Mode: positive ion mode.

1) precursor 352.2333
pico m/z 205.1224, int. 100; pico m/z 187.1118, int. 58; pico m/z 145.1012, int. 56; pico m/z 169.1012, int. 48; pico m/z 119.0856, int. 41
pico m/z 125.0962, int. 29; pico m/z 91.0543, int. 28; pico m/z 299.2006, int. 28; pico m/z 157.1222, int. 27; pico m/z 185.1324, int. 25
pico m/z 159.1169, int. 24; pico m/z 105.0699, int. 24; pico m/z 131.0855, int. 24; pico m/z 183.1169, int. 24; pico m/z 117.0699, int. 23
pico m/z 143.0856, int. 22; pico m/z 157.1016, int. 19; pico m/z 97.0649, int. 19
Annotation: Likely formula C16H30O7 ([M+NH4]+, ion C16H34NO7+). A better scan would help confirm this. It comes off at 9.2 min.
Fragment ions: 205.1224 C13H17O2+; 187.1118 C13H15O+; 185.1324 C14H17+; 183.1169 C14H15+; 169.1012 C13H13+; 159.1169 C12H15+; 157.1222 C9H17O2+; 157.1016 C12H13+; 145.1012 C11H13+; 143.0856 C11H11+; 131.0855 C10H11+; 125.0962 C8H13O+; 119.0856 C9H11+; 117.0699 C9H9+; 105.0699 C8H9+; 97.0649 C6H9O+; 91.0543 C7H7+

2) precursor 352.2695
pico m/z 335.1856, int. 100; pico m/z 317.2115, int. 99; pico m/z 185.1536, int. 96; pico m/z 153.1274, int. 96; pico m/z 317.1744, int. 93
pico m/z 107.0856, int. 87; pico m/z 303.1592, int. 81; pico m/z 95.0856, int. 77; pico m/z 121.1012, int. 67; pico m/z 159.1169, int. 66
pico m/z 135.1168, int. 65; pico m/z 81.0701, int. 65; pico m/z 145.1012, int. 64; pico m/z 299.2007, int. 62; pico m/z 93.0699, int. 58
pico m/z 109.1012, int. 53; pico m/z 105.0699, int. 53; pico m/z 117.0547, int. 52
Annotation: Composition C17H38NO6+; not identified further. It comes off at 9.3 min.
Fragment ions: 185.1536 C11H21O2+; 159.1169 C12H15+; 153.1274 C10H17O+; 145.1012 C11H13+; 135.1168 C10H15+; 121.1012 C9H13+; 117.0547 C5H9O3+; 109.1012 C8H13+; 107.0856 C8H11+; 105.0699 C8H9+; 95.0856 C7H11+; 93.0699 C7H9+; 81.0701 C6H9+

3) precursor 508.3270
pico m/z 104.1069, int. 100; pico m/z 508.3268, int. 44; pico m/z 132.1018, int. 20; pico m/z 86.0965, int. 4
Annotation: Likely CCC=CCC=CCC=CCC=CCC=CCC(=O)OCC(O)COC(OCC[N+](C)(C)C)C(=O)[O-] or a close isomer (C28H45NO7, [M+H]+). It comes off at 9.3 min.
Chance of each structure for C28H45NO7 [M+H]+: CCC=CCC=CCC=CCC=CCC=CCC(=O)OCC(O)COC(OCC[N+](C)(C)C)C(=O)[O-]: 71%; not listed: 29%
Fragment ions: 508.3268 precursor; 132.1018 C6H14NO2+; 104.1069 C5H14NO+

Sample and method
Source given for the study: Ocean Environmental Samples
Instrument: Q Exactive
Method: Q Exactive
Dataset: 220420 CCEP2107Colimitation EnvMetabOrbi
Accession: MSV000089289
